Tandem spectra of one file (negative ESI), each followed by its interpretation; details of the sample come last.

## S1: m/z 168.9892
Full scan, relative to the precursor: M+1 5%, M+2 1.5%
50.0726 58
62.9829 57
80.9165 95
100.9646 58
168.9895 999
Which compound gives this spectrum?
Likely inorganic or metal-containing ion. Observed at 5.8 min.

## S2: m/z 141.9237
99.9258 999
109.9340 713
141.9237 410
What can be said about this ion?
Likely inorganic or metal-containing ion. Observed at 5.9 min.

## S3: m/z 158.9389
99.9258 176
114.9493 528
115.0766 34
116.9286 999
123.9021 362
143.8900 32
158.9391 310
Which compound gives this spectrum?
Likely inorganic or metal-containing ion. Observed at 6.6 min.

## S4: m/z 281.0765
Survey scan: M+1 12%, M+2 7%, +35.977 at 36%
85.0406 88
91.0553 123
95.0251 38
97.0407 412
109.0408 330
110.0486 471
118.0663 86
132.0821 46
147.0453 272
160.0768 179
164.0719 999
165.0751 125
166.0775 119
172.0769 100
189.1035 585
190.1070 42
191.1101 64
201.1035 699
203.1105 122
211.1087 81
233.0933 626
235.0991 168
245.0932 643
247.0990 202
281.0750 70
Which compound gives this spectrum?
Low-mass fragments fit 118.0663 C8H8N-, 109.0408 C5H5N2O-, 97.0407 C4H5N2O-, 91.0553 C7H7-, 85.0406 C3H5N2O-. Observed at 9.6 min.

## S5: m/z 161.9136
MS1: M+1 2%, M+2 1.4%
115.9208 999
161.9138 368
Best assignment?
Likely inorganic or metal-containing ion. Observed at 6.3 min.

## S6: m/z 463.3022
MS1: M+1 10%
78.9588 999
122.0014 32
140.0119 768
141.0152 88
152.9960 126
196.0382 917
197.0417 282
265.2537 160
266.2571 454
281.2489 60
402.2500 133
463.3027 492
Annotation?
The ion is C23H45NO6P-. The selected precursor is its M+1 isotope peak. Observed at 10.8 min.

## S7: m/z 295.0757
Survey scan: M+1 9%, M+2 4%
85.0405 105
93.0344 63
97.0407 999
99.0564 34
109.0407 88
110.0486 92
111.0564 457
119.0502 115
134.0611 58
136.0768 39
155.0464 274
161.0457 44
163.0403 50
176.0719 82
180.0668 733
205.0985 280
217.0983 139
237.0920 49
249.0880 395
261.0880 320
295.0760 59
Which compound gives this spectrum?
[M-H]- of C13H16N2O4S; a weak lead is O=C(O)C(Cc1ccc(O)cc1)NC(=O)C1CSCN1 or something close to it. Observed at 9.8 min.
Peak formulas, by exact mass: 85.0405: C3H5N2O-; 93.0344: C6H5O-; 97.0407: C4H5N2O-; 109.0407: C5H5N2O-; 111.0564: C5H7N2O-; 119.0502: C8H7O-; 134.0611: C8H8NO-; 155.0464: C6H7N2O3-; 163.0403: C9H7O3-; 176.0719: C10H10NO2-; 180.0668: C9H10NO3-; 205.0985: C11H13N2O2- (loss of C2H2O2S); 217.0983: C12H13N2O2- (loss of CH2O2S); 249.0880: C12H13N2O4- (loss of CH2S); 261.0880: C13H13N2O4- (loss of H2S); 295.0760: C13H15N2O4S- (precursor)
Possible structures for C13H16N2O4S [M-H]- (probability): O=C(O)C(Cc1ccc(O)cc1)NC(=O)C1CSCN1 0.41; other 0.59

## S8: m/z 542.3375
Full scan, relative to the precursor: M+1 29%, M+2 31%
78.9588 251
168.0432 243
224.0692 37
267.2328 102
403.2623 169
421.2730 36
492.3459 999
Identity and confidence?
Ranked ion formulas (unconfirmed): C25H54NO7P2- (97% of fragment height); C26H54ClNO6P- (97% of fragment height). If C25H54NO7P2-: main product ions: 267.2328 C17H31O2-, 168.0432 C4H11NO4P-, 78.9588 O3P-. Observed at 11.0 min.

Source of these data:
Species: Mus musculus
Instrument: Thermo Exactive Plus Orbitrap
Preparation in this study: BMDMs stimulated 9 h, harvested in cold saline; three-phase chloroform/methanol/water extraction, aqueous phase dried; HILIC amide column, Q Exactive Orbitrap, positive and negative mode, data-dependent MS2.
Genotype: wild type
Time: 9 h
Treatment: cystine starvation
Material: bone marrow-derived macrophages
Method: HILIC, negative mode
Data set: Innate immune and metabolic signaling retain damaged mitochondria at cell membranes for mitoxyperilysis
